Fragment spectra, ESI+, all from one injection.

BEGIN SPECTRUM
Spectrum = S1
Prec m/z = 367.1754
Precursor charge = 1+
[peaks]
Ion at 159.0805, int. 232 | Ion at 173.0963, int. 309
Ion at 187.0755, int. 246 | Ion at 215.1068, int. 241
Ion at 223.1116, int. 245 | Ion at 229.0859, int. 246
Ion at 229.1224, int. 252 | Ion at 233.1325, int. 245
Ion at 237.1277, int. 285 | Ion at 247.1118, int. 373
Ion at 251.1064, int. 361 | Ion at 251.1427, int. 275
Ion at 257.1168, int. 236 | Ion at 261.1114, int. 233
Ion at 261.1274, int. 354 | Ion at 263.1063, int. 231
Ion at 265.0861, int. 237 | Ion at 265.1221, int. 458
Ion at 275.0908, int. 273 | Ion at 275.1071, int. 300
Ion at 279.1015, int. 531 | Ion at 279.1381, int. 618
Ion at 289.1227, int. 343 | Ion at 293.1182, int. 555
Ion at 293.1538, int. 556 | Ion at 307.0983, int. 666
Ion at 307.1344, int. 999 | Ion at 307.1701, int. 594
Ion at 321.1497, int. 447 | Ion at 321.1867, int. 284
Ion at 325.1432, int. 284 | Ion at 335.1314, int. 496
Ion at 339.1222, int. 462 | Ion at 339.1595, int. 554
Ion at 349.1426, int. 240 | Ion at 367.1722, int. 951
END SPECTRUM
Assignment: Ion formula probably C19H27O7+. This ion alone may not settle the call. Observed at 585 s.

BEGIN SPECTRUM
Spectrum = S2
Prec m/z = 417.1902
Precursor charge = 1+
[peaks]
Ion at 225.0910, int. 43 C15H13O2+ | Ion at 237.0913, int. 48 C16H13O2+
Ion at 237.1276, int. 60 C17H17O+ | Ion at 241.1222, int. 52 C16H17O2+
Ion at 251.1061, int. 69 C17H15O2+ | Ion at 253.1219, int. 46 C17H17O2+
Ion at 255.1010, int. 52 | Ion at 255.1380, int. 44 C17H19O2+
Ion at 265.1228, int. 65 C18H17O2+ | Ion at 269.1174, int. 87 C17H17O3+
Ion at 279.1019, int. 47 | Ion at 283.0962, int. 65 C17H15O4+
Ion at 283.1327, int. 89 C18H19O3+ | Ion at 293.1171, int. 48
Ion at 297.1115, int. 102 C18H17O4+ | Ion at 297.1483, int. 71 C19H21O3+
Ion at 307.1328, int. 57 C20H19O3+ | Ion at 311.0912, int. 48
Ion at 311.1267, int. 82 | Ion at 311.1636, int. 68 C20H23O3+
Ion at 325.1065, int. 82 | Ion at 325.1420, int. 60
Ion at 329.1367, int. 59 | Ion at 339.1229, int. 83 C20H19O5+ (loss of C3H10O2)
Ion at 339.1587, int. 89 C21H23O4+ (loss of C2H6O3) | Ion at 343.1158, int. 49
Ion at 343.1528, int. 57 | Ion at 357.1321, int. 133
Ion at 357.1692, int. 124 C21H25O5+ (loss of C2H4O2) | Ion at 371.1492, int. 63 C21H23O6+ (loss of C2H6O)
Ion at 371.1850, int. 55 C22H27O5+ (loss of CH2O2) | Ion at 385.1277, int. 116
Ion at 385.1641, int. 107 C22H25O6+ (loss of CH4O) | Ion at 399.1447, int. 47
Ion at 399.1803, int. 49 C23H27O6+ (loss of H2O) | Ion at 417.1894, int. 999 C23H29O7+ precursor
END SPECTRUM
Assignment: Ion C23H29O7+, likely [M+H]+ of C23H28O7; structure open. Observed at 586 s.

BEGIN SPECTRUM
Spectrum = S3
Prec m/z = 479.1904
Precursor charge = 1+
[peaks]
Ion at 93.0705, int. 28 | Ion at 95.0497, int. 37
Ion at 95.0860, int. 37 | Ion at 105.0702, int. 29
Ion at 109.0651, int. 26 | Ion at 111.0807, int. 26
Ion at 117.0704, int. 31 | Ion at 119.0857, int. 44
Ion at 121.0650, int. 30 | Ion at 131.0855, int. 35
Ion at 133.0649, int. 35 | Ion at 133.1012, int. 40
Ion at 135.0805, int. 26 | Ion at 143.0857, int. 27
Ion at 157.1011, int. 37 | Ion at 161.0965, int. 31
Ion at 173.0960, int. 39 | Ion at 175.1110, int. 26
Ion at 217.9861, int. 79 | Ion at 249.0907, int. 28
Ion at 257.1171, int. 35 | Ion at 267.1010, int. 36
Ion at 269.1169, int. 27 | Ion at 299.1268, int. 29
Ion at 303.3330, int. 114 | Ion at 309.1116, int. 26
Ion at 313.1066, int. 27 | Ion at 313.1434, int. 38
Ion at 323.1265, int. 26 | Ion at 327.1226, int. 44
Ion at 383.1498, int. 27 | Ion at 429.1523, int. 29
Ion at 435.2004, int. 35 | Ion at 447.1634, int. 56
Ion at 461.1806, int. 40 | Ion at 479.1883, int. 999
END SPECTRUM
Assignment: Mass differences fit H2O to 461.1806, CO2 to 435.2004, C6H12O6 to 299.1268. By mass alone: 157.1011 C12H13+, 143.0857 C11H11+, 135.0805 C9H11O+, 133.1012 C10H13+, 131.0855 C10H11+, 121.0650 C8H9O+, 119.0857 C9H11+, 117.0704 C9H9+, 111.0807 C7H11O+, 109.0651 C7H9O+, 105.0702 C8H9+, 95.0860 C7H11+, 95.0497 C6H7O+, 93.0705 C7H9+. No formula scored well. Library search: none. Observed at 589 s.

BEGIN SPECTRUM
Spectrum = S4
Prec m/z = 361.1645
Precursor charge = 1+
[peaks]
Ion at 185.0961, int. 60 C13H13O+ | Ion at 197.0960, int. 50 C14H13O+
Ion at 199.1117, int. 70 C14H15O+ | Ion at 213.0910, int. 100 C14H13O2+
Ion at 213.1276, int. 59 C15H17O+ | Ion at 215.1068, int. 57 C14H15O2+
Ion at 227.0707, int. 54 C14H11O3+ | Ion at 227.1066, int. 127 C15H15O2+
Ion at 227.1429, int. 53 C16H19O+ | Ion at 229.1221, int. 67 C15H17O2+
Ion at 231.1019, int. 53 C14H15O3+ | Ion at 241.0861, int. 117 C15H13O3+
Ion at 241.1224, int. 164 C16H17O2+ | Ion at 245.1175, int. 63 C15H17O3+
Ion at 255.1013, int. 116 C16H15O3+ | Ion at 255.1379, int. 95 C17H19O2+
Ion at 259.0970, int. 58 C15H15O4+ | Ion at 269.0806, int. 63
Ion at 269.1168, int. 123 C17H17O3+ (loss of C3H8O3) | Ion at 269.1532, int. 53 C18H21O2+ (loss of C2H4O4)
Ion at 273.1122, int. 97 C16H17O4+ (loss of C4H8O2) | Ion at 273.1483, int. 71 C17H21O3+ (loss of C3H4O3)
Ion at 283.0965, int. 65 C17H15O4+ (loss of C3H10O2) | Ion at 283.1331, int. 116 C18H19O3+ (loss of C2H6O3)
Ion at 287.0914, int. 64 C16H15O5+ (loss of C4H10O) | Ion at 287.1274, int. 110 C17H19O4+ (loss of C3H6O2)
Ion at 287.1640, int. 59 C18H23O3+ (loss of C2H2O3) | Ion at 301.1064, int. 156
Ion at 301.1426, int. 209 | Ion at 315.1221, int. 59 C18H19O5+ (loss of C2H6O)
Ion at 315.1575, int. 79 | Ion at 329.1005, int. 99
Ion at 329.1363, int. 138 | Ion at 329.1715, int. 51
Ion at 343.1533, int. 109 C20H23O5+ (loss of H2O) | Ion at 361.1640, int. 999 C20H25O6+ precursor
END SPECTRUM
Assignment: Ion C20H25O6+, likely [M+H]+ of C20H24O6; structure open. Observed at 590 s.

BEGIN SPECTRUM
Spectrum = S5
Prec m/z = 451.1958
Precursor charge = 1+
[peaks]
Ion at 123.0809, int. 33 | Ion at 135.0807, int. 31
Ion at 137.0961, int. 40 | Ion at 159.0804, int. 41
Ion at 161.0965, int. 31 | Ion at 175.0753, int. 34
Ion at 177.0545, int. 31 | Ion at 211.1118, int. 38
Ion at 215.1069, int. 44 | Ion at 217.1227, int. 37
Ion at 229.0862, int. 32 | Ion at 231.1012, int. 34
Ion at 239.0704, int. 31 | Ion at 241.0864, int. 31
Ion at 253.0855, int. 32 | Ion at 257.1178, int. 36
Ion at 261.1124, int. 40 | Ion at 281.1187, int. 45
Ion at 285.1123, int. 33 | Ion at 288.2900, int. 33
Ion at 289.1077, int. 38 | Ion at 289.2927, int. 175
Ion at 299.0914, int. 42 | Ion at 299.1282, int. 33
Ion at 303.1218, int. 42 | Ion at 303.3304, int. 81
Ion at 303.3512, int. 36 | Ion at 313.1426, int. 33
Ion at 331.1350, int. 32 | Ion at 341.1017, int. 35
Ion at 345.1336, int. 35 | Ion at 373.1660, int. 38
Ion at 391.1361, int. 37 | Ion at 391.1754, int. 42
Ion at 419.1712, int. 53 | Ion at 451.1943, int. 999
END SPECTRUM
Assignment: Mass differences fit CH4O to 419.1712, C2H4O2 to 391.1754. By mass alone: 137.0961 C9H13O+, 135.0807 C9H11O+, 123.0809 C8H11O+. No formula scored well. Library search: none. Observed at 591 s.

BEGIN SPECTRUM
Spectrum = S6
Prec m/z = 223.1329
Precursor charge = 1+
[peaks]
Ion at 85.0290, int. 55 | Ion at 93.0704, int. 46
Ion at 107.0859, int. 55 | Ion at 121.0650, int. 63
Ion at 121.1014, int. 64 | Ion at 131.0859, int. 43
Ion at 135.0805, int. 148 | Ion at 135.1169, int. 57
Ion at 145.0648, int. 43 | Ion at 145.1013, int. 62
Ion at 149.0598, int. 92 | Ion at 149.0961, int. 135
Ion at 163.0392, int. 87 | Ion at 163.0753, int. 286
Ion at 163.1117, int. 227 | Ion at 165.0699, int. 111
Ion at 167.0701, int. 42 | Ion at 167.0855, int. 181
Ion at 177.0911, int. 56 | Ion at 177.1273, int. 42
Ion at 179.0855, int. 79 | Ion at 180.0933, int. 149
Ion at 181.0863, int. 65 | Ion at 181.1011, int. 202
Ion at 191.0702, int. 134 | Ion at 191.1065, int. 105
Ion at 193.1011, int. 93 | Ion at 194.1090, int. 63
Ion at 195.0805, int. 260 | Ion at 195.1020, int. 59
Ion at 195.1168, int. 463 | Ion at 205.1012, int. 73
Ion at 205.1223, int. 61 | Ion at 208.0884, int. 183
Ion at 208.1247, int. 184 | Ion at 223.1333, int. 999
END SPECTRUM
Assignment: Ion C13H19O3+, likely [M+H]+ of C13H18O3; structure open. Observed at 592 s.

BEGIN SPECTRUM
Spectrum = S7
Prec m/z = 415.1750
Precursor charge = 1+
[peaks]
Ion at 209.0961, int. 306 C15H13O+ | Ion at 211.1117, int. 308 C15H15O+
Ion at 217.8192, int. 330 | Ion at 223.1115, int. 318 C16H15O+
Ion at 225.1277, int. 304 C16H17O+ | Ion at 237.1275, int. 401 C17H17O+
Ion at 241.1226, int. 418 C16H17O2+ | Ion at 251.1066, int. 410 C17H15O2+
Ion at 255.1019, int. 365 C16H15O3+ | Ion at 255.1380, int. 318 C17H19O2+
Ion at 265.1223, int. 388 C18H17O2+ | Ion at 269.1172, int. 404 C17H17O3+
Ion at 279.1010, int. 312 C18H15O3+ | Ion at 279.1377, int. 464 C19H19O2+
Ion at 283.1333, int. 390 C18H19O3+ | Ion at 297.1124, int. 614 C18H17O4+
Ion at 297.1485, int. 370 C19H21O3+ | Ion at 303.3436, int. 412
Ion at 307.1328, int. 302 C20H19O3+ | Ion at 311.1276, int. 516 C19H19O4+
Ion at 325.1068, int. 493 C19H17O5+ (loss of C4H10O2) | Ion at 325.1425, int. 753
Ion at 329.1378, int. 450 C19H21O5+ (loss of C4H6O2) | Ion at 339.1230, int. 448 C20H19O5+ (loss of C3H8O2)
Ion at 339.1588, int. 581 C21H23O4+ (loss of C2H4O3) | Ion at 343.1181, int. 329 C19H19O6+ (loss of C4H8O)
Ion at 343.1538, int. 440 C20H23O5+ (loss of C3H4O2) | Ion at 357.1322, int. 999
Ion at 357.1690, int. 989 C21H25O5+ (loss of C2H2O2) | Ion at 367.1542, int. 334 C22H23O5+ (loss of CH4O2)
Ion at 371.1467, int. 334 | Ion at 371.1843, int. 323
Ion at 385.1276, int. 607 C21H21O7+ (loss of C2H6) | Ion at 385.1630, int. 670
Ion at 399.1449, int. 302 C22H23O7+ (loss of CH4) | Ion at 399.1795, int. 426
END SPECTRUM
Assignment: Ion formula probably C23H27O7+. Observed at 592 s.

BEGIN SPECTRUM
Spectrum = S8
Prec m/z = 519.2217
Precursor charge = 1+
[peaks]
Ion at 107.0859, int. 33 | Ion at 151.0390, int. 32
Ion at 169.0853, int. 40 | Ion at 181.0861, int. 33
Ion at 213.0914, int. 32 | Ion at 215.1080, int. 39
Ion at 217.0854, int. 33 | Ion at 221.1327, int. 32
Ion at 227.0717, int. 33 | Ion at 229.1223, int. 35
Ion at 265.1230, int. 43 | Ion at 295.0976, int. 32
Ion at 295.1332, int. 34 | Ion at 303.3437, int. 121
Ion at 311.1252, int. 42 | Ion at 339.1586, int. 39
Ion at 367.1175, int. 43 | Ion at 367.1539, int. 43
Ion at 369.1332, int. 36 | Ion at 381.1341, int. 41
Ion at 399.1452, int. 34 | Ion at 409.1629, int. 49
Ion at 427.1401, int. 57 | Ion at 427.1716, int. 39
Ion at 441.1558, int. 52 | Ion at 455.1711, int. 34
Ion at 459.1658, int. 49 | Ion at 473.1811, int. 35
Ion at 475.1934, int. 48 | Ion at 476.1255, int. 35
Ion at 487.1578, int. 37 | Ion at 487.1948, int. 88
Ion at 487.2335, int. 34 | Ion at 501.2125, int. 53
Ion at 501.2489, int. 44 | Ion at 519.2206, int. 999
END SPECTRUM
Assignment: Mass differences fit H2O to 501.2125, C2H6O to 473.1811, C6H12O6 to 339.1586. By mass alone: 107.0859 C8H11+. No formula scored well. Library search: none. Observed at 592 s.

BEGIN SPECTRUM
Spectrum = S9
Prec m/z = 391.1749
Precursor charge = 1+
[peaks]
Ion at 197.0963, int. 50 C14H13O+ | Ion at 199.1122, int. 47 C14H15O+
Ion at 201.0913, int. 46 C13H13O2+ | Ion at 215.1063, int. 58 C14H15O2+
Ion at 225.0908, int. 56 C15H13O2+ | Ion at 225.1275, int. 47 C16H17O+
Ion at 227.1068, int. 56 C15H15O2+ | Ion at 229.0862, int. 50 C14H13O3+
Ion at 229.1225, int. 46 C15H17O2+ | Ion at 239.1064, int. 61 C16H15O2+
Ion at 243.1015, int. 67 C15H15O3+ | Ion at 243.1379, int. 55 C16H19O2+
Ion at 253.0854, int. 60 | Ion at 253.1228, int. 79 C17H17O2+
Ion at 257.1178, int. 71 C16H17O3+ | Ion at 267.1381, int. 49 C18H19O2+
Ion at 271.0960, int. 94 C16H15O4+ | Ion at 271.1327, int. 100 C17H19O3+
Ion at 285.1094, int. 58 | Ion at 285.1490, int. 57 C18H21O3+
Ion at 299.0912, int. 66 | Ion at 299.1278, int. 103 C18H19O4+ (loss of C3H8O3)
Ion at 303.1211, int. 62 | Ion at 303.3380, int. 66
Ion at 313.1070, int. 45 C18H17O5+ (loss of C3H10O2) | Ion at 313.1431, int. 102 C19H21O4+ (loss of C2H6O3)
Ion at 317.1008, int. 53 | Ion at 317.1504, int. 125
Ion at 327.1226, int. 41 C19H19O5+ (loss of C2H8O2) | Ion at 331.1142, int. 101
Ion at 331.1514, int. 148 | Ion at 345.1696, int. 44 C20H25O5+ (loss of CH2O2)
Ion at 359.1098, int. 90 | Ion at 359.1502, int. 101 C20H23O6+ (loss of CH4O)
Ion at 373.1649, int. 51 C21H25O6+ (loss of H2O) | Ion at 391.1740, int. 999 C21H27O7+ precursor
END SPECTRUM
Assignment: Ion C21H27O7+, likely [M+H]+ of C21H26O7; structure open. Observed at 593 s.

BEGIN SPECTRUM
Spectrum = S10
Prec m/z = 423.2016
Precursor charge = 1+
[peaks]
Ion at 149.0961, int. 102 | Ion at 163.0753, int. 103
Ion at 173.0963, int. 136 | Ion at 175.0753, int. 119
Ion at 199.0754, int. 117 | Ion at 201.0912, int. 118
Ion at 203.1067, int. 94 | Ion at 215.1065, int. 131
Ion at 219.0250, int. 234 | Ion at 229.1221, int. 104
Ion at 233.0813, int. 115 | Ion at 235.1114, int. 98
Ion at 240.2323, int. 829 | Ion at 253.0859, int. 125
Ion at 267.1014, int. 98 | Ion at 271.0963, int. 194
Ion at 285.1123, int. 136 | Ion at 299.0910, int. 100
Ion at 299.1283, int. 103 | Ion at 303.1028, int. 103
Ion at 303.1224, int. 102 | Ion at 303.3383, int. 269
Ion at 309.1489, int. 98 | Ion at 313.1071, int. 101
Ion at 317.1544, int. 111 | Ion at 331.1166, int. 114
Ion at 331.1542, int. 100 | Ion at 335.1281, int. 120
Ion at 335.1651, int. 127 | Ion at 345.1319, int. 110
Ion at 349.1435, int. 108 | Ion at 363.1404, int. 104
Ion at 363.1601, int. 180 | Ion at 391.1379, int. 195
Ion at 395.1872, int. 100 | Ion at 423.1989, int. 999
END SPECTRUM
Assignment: Ion formula probably C22H31O8+. This ion alone may not settle the call. Observed at 594 s.

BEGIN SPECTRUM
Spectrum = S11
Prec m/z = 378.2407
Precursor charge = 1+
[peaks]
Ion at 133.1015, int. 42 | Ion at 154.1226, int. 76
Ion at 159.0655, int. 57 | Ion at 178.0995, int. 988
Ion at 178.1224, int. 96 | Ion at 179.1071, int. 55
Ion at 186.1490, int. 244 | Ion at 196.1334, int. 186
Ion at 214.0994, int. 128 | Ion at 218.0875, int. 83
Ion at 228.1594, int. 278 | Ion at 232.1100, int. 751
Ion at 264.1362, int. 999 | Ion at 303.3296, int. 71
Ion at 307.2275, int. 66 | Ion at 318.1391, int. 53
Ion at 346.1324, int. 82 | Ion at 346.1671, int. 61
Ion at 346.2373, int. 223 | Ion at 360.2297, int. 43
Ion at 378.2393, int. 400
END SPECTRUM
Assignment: Tentative formulas, best first: C18H37NO5P+ 0.87. If right, neutral C18H36NO5P, [M+H]+. Assuming C18H37NO5P+: fragment formulas: 360.2297 C18H35NO4P+, 264.1362 C11H23NO4P+, 232.1100 C10H19NO3P+, 196.1334 C11H18NO2+, 186.1490 C10H20NO2+, 179.1071 C11H15O2+, 178.1224 C11H16NO+, 154.1226 C9H16NO+, 133.1015 C10H13+. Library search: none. Observed at 594 s.

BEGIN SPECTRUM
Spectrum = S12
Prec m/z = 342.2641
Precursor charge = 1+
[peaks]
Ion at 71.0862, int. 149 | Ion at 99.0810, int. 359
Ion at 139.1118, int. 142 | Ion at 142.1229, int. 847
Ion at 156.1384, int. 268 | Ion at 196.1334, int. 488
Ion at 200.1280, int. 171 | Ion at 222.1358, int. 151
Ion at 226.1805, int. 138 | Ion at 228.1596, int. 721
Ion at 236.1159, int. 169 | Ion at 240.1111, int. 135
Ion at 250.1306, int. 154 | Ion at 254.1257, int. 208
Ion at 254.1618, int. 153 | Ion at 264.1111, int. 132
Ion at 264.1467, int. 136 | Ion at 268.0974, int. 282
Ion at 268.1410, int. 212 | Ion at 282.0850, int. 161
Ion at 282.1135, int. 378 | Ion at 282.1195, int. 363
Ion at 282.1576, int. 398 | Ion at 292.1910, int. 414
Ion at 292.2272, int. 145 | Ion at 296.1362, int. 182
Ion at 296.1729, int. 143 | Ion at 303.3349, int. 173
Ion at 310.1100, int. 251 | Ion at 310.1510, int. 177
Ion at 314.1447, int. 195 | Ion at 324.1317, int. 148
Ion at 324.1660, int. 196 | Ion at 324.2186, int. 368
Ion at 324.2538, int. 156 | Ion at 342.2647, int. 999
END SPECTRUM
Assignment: Ion formula probably C19H36NO4+. Observed at 597 s.

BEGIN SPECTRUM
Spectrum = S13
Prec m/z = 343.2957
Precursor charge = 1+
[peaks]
Ion at 157.1015, int. 41 C12H13+ | Ion at 209.0963, int. 58
Ion at 209.1329, int. 40 | Ion at 223.1119, int. 68
Ion at 227.1069, int. 66 | Ion at 237.0912, int. 53
Ion at 237.1274, int. 43 | Ion at 240.2322, int. 999 C15H30NO+
Ion at 241.1229, int. 59 | Ion at 251.1072, int. 47
Ion at 251.1427, int. 41 | Ion at 255.1018, int. 77
Ion at 255.1379, int. 76 | Ion at 265.1224, int. 51
Ion at 265.1588, int. 41 | Ion at 269.1176, int. 90
Ion at 269.1540, int. 63 | Ion at 283.0968, int. 59
Ion at 283.1329, int. 118 | Ion at 283.1696, int. 84
Ion at 297.1483, int. 77 | Ion at 303.3436, int. 58
Ion at 311.1281, int. 82 | Ion at 311.1642, int. 53
Ion at 315.1218, int. 42 | Ion at 315.1594, int. 43
Ion at 325.1444, int. 52
END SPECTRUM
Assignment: Ion formula C19H39N2O3+; adduct and structure open. Class: Carboxylic acids and derivatives. A better scan would help confirm this. Observed at 601 s.

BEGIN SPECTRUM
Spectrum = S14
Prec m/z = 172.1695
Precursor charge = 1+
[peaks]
Ion at 57.0706, int. 10 C4H9+ (piece *CCCC) | Ion at 60.0451, int. 21 C2H6NO+
Ion at 116.1073, int. 100 C6H14NO+ (piece *N(CCCC)C(C)=O) | Ion at 130.1592, int. 100 C8H20N+ (loss of C2H2O)
Ion at 172.1698, int. 999 C10H22NO+ precursor
END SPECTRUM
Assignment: Likely N,N-Dibutylacetamide, CCCCN(CCCC)C(C)=O (C10H21NO, [M+H]+). Observed at 602 s.
Possible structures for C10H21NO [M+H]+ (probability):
  N,N-Dibutylacetamide, CCCCN(CCCC)C(C)=O 0.71
  not listed 0.29

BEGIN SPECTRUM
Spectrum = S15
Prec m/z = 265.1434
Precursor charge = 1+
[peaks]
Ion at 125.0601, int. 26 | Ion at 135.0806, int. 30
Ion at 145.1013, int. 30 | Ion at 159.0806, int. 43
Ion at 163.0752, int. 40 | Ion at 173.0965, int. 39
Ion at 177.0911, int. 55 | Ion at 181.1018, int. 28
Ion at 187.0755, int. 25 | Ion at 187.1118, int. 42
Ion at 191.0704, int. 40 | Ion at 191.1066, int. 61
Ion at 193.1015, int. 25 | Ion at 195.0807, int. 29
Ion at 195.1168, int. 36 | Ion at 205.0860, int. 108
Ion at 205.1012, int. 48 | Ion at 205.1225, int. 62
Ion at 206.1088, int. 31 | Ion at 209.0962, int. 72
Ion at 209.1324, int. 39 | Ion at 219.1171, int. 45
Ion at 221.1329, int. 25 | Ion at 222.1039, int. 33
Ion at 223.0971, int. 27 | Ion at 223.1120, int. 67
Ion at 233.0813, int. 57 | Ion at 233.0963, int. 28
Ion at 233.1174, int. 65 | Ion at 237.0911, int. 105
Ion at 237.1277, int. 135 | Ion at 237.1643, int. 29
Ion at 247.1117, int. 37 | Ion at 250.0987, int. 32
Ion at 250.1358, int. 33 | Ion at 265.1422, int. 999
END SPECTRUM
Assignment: Mass differences fit CH4O to 233.1174, C3H6 to 223.0971, C2H4O2 to 205.1225. By mass alone: 145.1013 C11H13+, 135.0806 C9H11O+, 125.0601 C7H9O2+. No formula scored well. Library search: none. Observed at 604 s.

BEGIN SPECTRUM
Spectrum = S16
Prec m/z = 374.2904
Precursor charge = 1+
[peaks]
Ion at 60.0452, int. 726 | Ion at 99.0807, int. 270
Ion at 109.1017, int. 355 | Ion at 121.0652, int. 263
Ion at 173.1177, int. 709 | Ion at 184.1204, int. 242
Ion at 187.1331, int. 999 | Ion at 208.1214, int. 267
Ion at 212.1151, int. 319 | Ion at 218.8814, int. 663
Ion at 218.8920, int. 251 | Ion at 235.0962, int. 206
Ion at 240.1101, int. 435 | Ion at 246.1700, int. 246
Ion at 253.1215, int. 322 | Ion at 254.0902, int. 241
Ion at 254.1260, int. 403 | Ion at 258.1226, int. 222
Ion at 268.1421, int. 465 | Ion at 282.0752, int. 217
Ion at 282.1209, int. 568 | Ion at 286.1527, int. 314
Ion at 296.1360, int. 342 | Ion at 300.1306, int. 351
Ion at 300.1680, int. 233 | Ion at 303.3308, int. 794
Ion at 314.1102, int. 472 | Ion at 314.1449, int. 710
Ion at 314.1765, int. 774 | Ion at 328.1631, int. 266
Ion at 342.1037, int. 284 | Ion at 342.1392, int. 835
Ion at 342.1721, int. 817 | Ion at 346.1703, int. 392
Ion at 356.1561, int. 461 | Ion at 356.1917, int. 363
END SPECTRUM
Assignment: Ion formula probably C20H40NO5+. Observed at 604 s.

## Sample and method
Listed for the study as a whole: Synechococcus, environmental samples
Instrument: Orbitrap QExactive HF
Preparation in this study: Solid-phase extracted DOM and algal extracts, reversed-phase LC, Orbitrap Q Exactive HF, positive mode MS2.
Material: mixture of algal extract and marine DOM
Title: DOM Interlab-LCMS 2021 - lab15
Tags: DOM, Interlab Study
